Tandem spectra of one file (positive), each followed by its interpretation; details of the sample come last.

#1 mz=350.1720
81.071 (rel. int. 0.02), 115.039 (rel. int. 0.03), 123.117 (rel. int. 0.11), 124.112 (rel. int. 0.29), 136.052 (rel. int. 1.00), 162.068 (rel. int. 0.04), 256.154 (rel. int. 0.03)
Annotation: Small ions: 124.112 C8H14N+, 123.117 C9H15+. Elutes at 933 s.

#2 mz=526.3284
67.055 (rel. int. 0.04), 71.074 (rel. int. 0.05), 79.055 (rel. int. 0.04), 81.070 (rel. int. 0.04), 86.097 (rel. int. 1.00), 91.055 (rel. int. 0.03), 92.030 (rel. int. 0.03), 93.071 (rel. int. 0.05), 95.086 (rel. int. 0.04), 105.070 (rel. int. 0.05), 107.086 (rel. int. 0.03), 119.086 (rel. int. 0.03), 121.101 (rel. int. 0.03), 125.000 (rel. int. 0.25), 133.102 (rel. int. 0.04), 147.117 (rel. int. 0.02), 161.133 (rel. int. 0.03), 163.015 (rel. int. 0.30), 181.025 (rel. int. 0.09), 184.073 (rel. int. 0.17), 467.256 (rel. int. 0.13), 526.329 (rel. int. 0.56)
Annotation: Ion formula probably C28H49NO6P+. This ion alone may not settle the call. Elutes at 933 s.
Annotated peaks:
- 526.329 = precursor
- 467.256 = C25H40O6P+ (loss of C3H9N)
- 184.073 = C5H15NO4P+
- 163.015 = C5H8O4P+
- 125.000 = C2H6O4P+
- 105.070 = C8H9+
- 93.071 = C7H9+
- 86.097 = C5H12N+

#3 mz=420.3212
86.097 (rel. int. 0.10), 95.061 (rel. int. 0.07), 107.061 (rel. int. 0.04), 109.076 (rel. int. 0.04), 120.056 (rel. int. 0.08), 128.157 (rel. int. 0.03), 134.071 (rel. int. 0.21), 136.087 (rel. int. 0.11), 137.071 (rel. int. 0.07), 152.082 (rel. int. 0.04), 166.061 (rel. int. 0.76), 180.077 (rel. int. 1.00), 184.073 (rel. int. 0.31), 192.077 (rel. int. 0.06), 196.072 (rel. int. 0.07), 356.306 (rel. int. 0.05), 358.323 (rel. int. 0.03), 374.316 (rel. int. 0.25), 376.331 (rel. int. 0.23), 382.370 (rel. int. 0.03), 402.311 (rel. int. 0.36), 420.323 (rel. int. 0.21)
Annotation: Losses from the precursor: H2O to 402.311, CH2O2 to 374.316. Small ions: 166.061 C7H8N3O2+, 137.071 C7H9N2O+, 136.087 C7H10N3+, 134.071 C7H8N3+, 120.056 C6H6N3+, 95.061 C5H7N2+, 86.097 C5H12N+. Elutes at 934 s.

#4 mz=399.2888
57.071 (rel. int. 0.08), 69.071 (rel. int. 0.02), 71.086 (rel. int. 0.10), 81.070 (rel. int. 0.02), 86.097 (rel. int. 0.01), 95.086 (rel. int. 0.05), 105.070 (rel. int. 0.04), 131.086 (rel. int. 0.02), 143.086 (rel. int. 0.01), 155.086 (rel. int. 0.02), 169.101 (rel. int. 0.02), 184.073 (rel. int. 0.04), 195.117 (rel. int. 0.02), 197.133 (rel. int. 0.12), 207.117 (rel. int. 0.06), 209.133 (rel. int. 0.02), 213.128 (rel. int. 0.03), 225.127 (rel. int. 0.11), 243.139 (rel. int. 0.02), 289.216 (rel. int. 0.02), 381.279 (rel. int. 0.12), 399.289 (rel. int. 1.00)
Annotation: Losses from the precursor: H2O to 381.279. Small ions: 169.101 C13H13+, 155.086 C12H11+, 143.086 C11H11+, 131.086 C10H11+, 105.070 C8H9+, 95.086 C7H11+, 86.097 C5H12N+, 81.070 C6H9+, 71.086 C5H11+. Elutes at 936 s.

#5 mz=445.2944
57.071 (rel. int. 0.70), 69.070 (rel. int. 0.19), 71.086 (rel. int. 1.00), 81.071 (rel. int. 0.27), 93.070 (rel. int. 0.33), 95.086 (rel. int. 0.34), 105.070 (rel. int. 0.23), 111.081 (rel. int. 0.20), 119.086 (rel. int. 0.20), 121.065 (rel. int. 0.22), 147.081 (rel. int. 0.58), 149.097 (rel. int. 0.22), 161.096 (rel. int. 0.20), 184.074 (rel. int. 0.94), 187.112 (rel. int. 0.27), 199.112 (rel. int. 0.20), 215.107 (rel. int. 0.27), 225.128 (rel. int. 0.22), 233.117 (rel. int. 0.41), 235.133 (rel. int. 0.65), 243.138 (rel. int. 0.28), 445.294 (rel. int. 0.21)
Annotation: Small ions: 149.097 C10H13O+, 121.065 C8H9O+, 119.086 C9H11+, 111.081 C7H11O+, 105.070 C8H9+, 95.086 C7H11+, 93.070 C7H9+, 81.071 C6H9+, 71.086 C5H11+, 69.070 C5H9+. Elutes at 936 s.

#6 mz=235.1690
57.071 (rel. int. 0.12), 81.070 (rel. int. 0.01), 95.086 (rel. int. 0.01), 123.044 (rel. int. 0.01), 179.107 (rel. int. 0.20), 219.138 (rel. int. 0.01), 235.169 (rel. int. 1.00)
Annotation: [M+H]+ of C15H22O2; best candidate, uncertain: 3,5-Ditert-butyl-4-hydroxybenzaldehyde, CC(C)(C)c1cc(C=O)cc(C(C)(C)C)c1O. Elutes at 937 s.
Structure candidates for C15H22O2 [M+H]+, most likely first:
- 3,5-Ditert-butyl-4-hydroxybenzaldehyde, CC(C)(C)c1cc(C=O)cc(C(C)(C)C)c1O: 0.59
- 3,5-Di-tert-butylsalicylaldehyde, CC(C)(C)c1cc(C=O)c(O)c(C(C)(C)C)c1: 0.06
- none of these: 0.35
Annotated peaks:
- 235.169 = precursor
- 179.107 = C11H15O2+ (loss of C4H8)
- 123.044 = C7H7O2+
- 57.071 = C4H9+

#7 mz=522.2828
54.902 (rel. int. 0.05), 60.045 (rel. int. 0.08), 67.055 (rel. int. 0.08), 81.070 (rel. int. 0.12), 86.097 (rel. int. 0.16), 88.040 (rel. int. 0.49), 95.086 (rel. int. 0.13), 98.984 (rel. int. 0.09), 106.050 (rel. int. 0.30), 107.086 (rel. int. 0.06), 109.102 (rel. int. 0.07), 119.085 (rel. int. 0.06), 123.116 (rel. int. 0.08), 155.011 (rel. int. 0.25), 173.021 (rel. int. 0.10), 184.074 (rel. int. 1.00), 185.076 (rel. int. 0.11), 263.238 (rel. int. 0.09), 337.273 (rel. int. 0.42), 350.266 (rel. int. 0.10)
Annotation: Probably LPS 18:2, C24H44NO9P, as [M+H]+. Elutes at 938 s.
Annotated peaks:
- 263.238 = C18H31O+
- 184.074 = C5H15NO4P+
- 173.021 = C3H10O6P+
- 155.011 = C3H8O5P+
- 123.116 = C9H15+
- 119.085 = C9H11+
- 109.102 = C8H13+
- 107.086 = C8H11+
- 106.050 = C3H8NO3+
- 98.984 = H4O4P+
- 95.086 = C7H11+
- 88.040 = C3H6NO2+
- 86.097 = C5H12N+
- 81.070 = C6H9+
- 67.055 = C5H7+
- 60.045 = C2H6NO+

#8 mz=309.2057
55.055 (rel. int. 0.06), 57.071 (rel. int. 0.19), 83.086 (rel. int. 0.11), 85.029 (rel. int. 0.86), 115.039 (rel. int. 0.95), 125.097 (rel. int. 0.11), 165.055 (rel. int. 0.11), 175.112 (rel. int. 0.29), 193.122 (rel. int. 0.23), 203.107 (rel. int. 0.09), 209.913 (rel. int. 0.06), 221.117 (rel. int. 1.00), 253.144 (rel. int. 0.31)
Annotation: Likely formula C18H28O4 ([M+H]+, ion C18H29O4+). Elutes at 938 s.
Annotated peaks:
- 253.144 = C14H21O4+ (loss of C4H8)
- 221.117 = C13H17O3+ (loss of C5H12O)
- 175.112 = C12H15O+
- 165.055 = C9H9O3+
- 125.097 = C8H13O+
- 115.039 = C5H7O3+
- 85.029 = C4H5O2+
- 83.086 = C6H11+
- 57.071 = C4H9+
- 55.055 = C4H7+

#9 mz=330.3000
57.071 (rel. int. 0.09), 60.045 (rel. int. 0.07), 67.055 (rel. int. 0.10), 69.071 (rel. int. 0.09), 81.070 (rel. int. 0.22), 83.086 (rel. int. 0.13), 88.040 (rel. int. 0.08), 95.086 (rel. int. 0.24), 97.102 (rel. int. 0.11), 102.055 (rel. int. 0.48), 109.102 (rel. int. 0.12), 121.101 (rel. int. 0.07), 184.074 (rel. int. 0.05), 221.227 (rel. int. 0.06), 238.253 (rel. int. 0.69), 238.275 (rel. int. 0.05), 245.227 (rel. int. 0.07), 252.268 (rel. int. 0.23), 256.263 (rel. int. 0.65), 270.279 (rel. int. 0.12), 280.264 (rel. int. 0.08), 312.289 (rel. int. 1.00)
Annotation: Likely formula C19H39NO3 ([M+H]+, ion C19H40NO3+). Elutes at 939 s.
Annotated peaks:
- 280.264 = C18H34NO+ (loss of CH6O2)
- 270.279 = C17H36NO+ (loss of C2H4O2)
- 245.227 = C18H29+ (loss of CH11NO3)
- 238.253 = C16H32N+ (loss of C3H8O3)
- 221.227 = C16H29+
- 121.101 = C9H13+
- 109.102 = C8H13+
- 102.055 = C4H8NO2+
- 97.102 = C7H13+
- 95.086 = C7H11+
- 88.040 = C3H6NO2+
- 83.086 = C6H11+
- 81.070 = C6H9+
- 69.071 = C5H9+
- 67.055 = C5H7+
- 60.045 = C2H6NO+
- 57.071 = C4H9+

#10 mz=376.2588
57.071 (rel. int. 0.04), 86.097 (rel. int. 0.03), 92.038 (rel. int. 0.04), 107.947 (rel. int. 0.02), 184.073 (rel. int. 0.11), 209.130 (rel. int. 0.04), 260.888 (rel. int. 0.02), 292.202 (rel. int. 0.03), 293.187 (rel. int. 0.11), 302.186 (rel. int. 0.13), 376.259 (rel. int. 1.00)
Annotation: Small ions: 86.097 C5H12N+, 57.071 C4H9+. Elutes at 941 s.

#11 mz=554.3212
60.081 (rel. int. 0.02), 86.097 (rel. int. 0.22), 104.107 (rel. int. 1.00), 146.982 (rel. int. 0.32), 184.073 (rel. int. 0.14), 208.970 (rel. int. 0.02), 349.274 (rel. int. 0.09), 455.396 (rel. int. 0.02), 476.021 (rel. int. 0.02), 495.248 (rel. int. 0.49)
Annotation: Likely formula C27H50NO7P ([M+Na]+, ion C27H50NNaO7P+). Likely class: Glycerophospholipids. Elutes at 942 s.
Annotated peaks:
- 349.274 = C22H37O3+
- 146.982 = C2H5NaO4P+
- 104.107 = C5H14NO+
- 86.097 = C5H12N+

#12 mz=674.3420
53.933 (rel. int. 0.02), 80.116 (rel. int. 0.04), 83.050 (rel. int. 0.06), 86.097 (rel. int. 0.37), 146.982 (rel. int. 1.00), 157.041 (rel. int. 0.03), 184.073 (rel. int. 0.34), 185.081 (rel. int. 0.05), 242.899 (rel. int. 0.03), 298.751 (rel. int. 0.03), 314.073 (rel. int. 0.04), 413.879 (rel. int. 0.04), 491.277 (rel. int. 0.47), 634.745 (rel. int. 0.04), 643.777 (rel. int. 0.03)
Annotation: Small ions: 86.097 C5H12N+, 83.050 C5H7O+. Elutes at 943 s.

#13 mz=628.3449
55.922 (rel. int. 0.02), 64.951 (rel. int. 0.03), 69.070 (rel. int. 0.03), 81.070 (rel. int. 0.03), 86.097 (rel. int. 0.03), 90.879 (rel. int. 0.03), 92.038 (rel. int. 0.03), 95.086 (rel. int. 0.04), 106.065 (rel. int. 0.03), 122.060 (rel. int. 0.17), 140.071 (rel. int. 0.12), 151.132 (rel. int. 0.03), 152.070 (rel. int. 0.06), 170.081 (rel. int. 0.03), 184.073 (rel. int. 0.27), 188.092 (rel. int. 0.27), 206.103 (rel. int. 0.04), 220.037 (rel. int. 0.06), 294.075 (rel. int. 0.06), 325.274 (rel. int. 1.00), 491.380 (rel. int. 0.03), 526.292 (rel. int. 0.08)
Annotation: Likely formula C28H54NO12P ([M+H]+, ion C28H55NO12P+). Likely class: Glycerophospholipids. Elutes at 943 s.
Annotated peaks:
- 325.274 = C20H37O3+
- 294.075 = C10H17NO7P+
- 220.037 = C7H11NO5P+
- 206.103 = C8H16NO5+
- 188.092 = C8H14NO4+
- 184.073 = C5H15NO4P+
- 140.071 = C7H10NO2+
- 122.060 = C7H8NO+

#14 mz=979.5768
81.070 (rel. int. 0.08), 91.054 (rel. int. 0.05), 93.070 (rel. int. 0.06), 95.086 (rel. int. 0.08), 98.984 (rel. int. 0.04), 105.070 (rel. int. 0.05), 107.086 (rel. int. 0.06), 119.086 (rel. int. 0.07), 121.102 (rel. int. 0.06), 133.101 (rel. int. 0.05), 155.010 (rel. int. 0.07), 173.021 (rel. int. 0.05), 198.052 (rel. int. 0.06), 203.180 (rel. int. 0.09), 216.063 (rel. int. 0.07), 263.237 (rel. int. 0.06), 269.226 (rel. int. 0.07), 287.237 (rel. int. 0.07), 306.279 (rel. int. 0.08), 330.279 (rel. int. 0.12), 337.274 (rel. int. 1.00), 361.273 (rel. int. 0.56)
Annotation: Small ions: 121.102 C9H13+, 119.086 C9H11+, 107.086 C8H11+, 105.070 C8H9+, 95.086 C7H11+, 93.070 C7H9+, 91.054 C7H7+, 81.070 C6H9+. Elutes at 944 s.

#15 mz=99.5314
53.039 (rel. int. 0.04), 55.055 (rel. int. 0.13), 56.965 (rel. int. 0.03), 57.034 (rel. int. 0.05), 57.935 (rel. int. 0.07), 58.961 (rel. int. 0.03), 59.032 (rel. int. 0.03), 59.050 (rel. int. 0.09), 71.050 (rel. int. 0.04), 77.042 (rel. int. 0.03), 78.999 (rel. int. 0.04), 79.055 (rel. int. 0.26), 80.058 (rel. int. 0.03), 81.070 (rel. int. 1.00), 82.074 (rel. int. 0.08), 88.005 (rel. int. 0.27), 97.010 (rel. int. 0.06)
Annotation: No confident match or formula. Elutes at 946 s.

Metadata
Organism: Caenorhabditis elegans
MS platform: Q Exactive HF
Study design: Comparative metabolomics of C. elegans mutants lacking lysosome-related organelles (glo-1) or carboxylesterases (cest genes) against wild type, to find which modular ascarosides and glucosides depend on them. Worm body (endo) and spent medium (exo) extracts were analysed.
Run details: method: MS2 acquisition: top5; genotype: wild type (N2); material: worm body (endo-metabolome)
Title: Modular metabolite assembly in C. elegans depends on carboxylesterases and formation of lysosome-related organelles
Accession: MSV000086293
